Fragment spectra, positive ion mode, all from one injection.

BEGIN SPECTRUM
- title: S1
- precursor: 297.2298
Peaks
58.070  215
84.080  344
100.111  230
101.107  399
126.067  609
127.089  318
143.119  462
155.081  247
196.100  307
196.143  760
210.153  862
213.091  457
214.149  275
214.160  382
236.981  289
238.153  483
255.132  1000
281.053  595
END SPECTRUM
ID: Small ions: 143.119 C7H15N2O+, 101.107 C5H13N2+, 84.080 C5H10N+. No formula scored well. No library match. Elutes at 8.5 min.

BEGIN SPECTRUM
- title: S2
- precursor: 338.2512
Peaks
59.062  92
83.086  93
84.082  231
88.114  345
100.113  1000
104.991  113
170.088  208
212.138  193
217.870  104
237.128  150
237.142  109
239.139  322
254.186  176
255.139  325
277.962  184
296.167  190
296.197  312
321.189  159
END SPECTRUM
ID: Small ions: 100.113 C6H14N+, 83.086 C6H11+. No formula scored well. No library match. Elutes at 15.8 min.

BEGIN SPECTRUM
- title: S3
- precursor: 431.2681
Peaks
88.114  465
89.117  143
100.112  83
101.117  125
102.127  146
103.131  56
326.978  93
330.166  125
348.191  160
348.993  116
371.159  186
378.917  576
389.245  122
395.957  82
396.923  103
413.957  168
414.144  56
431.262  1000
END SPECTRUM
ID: Small ions: 102.127 C6H16N+, 100.112 C6H14N+. No formula scored well. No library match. Elutes at 11.2 min.

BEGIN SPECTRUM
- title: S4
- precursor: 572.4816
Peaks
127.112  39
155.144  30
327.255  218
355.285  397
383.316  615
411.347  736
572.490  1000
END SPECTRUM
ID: Formula candidates: C33H67NO4P+ (score 0.15, explains 85%). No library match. Elutes at 7.2 min.

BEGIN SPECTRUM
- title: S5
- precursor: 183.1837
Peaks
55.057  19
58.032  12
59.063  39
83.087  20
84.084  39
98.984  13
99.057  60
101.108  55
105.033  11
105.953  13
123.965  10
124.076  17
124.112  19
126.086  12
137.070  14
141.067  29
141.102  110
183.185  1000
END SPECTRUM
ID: Small ions: 124.112 C8H14N+. No formula scored well. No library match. Elutes at 14.8 min.

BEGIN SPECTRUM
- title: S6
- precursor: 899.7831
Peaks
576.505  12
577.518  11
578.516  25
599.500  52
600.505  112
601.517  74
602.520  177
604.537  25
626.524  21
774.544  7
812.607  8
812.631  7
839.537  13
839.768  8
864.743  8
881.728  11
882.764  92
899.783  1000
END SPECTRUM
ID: Best ion formula, uncertain: C57H104NO6+. What was isolated is the M+1 isotope of that ion. Elutes at 11.8 min.

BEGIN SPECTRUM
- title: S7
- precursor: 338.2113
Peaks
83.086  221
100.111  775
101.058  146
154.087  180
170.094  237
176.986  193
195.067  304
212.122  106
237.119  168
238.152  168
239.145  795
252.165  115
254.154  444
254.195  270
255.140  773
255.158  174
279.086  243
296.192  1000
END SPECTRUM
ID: Small ions: 154.087 C8H12NO2+, 83.086 C6H11+. No formula scored well. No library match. Elutes at 8.8 min.

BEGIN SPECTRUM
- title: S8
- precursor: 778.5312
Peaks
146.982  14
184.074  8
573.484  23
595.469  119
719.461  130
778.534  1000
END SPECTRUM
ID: Mass differences fit C3H9N to 719.461. Best ion formula, uncertain: C42H78NNaO8P+. Confidence 0.51. Elutes at 5.8 min.

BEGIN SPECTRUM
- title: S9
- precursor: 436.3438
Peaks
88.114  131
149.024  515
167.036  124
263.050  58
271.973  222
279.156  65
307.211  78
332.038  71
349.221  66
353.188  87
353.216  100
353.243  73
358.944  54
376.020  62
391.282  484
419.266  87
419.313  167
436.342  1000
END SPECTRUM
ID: The ion is C26H46NO4+. This scan alone may not settle the call. Elutes at 17.6 min.

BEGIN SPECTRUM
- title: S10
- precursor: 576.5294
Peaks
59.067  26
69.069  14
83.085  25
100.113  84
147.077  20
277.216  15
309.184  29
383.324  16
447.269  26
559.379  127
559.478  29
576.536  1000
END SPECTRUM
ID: Small ions: 100.113 C6H14N+, 83.085 C6H11+, 69.069 C5H9+. No formula scored well. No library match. Elutes at 8.2 min.

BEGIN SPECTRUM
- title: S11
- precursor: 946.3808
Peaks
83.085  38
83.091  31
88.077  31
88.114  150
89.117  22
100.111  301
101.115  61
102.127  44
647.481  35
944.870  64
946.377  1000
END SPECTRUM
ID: Small ions: 102.127 C6H16N+, 100.111 C6H14N+, 83.085 C6H11+. No formula scored well. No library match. Elutes at 10.4 min.

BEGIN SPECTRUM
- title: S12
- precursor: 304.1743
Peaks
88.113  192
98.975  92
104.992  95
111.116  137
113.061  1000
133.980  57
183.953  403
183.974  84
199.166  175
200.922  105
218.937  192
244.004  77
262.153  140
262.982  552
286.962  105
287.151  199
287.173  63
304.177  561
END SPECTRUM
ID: Small ions: 111.116 C8H15+, 88.113 C5H14N+. No formula scored well. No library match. Elutes at 14.3 min.

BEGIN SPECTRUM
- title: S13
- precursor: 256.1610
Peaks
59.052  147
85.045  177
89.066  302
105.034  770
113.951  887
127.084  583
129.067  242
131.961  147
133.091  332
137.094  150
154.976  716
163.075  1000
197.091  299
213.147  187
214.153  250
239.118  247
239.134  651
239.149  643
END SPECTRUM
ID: Mass differences fit NH3 to 239.134. No formula scored well. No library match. Elutes at 7.6 min.

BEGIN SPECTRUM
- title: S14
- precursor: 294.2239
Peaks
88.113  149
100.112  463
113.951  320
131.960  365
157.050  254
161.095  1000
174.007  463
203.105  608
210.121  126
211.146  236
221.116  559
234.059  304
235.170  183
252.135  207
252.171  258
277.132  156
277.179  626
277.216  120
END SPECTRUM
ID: Small ions: 100.112 C6H14N+. No formula scored well. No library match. Elutes at 12.8 min.

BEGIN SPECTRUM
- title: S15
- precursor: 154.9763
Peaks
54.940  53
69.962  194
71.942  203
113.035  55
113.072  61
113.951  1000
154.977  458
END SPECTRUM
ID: Reads as inorganic or metal-containing ion. Confidence 0.80. Elutes at 15.9 min.

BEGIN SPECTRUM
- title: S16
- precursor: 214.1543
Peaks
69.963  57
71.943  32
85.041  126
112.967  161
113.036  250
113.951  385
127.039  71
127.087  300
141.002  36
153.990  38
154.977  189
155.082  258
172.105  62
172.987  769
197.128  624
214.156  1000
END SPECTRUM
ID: Mass differences fit NH3 to 197.128. Best ion formula, uncertain: C10H20N3O2+. This scan alone may not settle the call. Elutes at 16.5 min.

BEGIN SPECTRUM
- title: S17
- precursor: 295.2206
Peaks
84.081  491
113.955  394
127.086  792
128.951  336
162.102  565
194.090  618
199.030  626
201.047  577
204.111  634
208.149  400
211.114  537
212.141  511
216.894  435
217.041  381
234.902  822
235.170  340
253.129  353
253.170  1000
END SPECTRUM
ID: Small ions: 84.081 C5H10N+. No formula scored well. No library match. Elutes at 12.8 min.

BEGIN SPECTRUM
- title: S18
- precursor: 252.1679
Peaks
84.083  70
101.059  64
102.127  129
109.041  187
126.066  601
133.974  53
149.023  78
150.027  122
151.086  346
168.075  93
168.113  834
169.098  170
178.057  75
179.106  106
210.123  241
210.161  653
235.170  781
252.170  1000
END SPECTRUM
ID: Small ions: 102.127 C6H16N+. No formula scored well. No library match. Elutes at 14.5 min.

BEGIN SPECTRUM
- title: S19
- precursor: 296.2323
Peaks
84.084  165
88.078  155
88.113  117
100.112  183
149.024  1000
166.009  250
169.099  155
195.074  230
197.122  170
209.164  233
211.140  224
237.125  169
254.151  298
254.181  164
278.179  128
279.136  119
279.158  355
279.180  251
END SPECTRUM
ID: Small ions: 100.112 C6H14N+, 88.113 C5H14N+. No formula scored well. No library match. Elutes at 8.8 min.

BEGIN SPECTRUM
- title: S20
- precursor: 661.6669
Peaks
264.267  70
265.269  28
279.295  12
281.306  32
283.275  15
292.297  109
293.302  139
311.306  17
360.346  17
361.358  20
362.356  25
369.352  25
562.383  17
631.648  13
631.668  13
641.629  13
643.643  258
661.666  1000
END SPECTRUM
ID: Best ion formula, uncertain: C44H86NO2+. What was isolated is the M+1 isotope of that ion. Elutes at 9.2 min.

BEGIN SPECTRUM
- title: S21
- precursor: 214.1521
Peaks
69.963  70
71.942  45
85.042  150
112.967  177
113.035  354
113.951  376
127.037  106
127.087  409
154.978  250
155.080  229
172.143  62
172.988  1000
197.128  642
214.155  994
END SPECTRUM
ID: No formula scored well. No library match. Elutes at 14.3 min.

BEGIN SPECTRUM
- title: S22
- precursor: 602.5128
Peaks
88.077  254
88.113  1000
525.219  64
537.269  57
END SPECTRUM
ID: Small ions: 88.113 C5H14N+. Formula candidates: C38H68NO4+ (score 0.20, explains 40%). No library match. Elutes at 15.2 min.

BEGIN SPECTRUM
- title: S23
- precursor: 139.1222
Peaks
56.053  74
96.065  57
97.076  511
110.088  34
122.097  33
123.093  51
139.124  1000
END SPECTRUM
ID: Mass differences fit C3H6 to 97.076. Small ions: 122.097 C8H12N+, 97.076 C5H9N2+. Formula candidates: C8H15N2+ (score 0.63, explains 42%). The first would be C8H14N2 as [M+H]+. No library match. Elutes at 17.9 min.

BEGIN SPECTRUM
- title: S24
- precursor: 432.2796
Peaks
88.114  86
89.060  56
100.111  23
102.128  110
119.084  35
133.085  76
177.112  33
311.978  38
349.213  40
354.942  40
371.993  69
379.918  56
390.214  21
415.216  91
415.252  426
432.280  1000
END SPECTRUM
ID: Mass differences fit NH3 to 415.252. Best ion formula, uncertain: C18H42NO10+. This spectrum alone may not be enough to confirm it. Confidence 0.64. Elutes at 15.3 min.

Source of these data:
Species: Homo sapiens
Treatment: peak exercise
Material: plasma
Method: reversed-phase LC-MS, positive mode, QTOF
Clinical group: scleroderma with PAH
Study: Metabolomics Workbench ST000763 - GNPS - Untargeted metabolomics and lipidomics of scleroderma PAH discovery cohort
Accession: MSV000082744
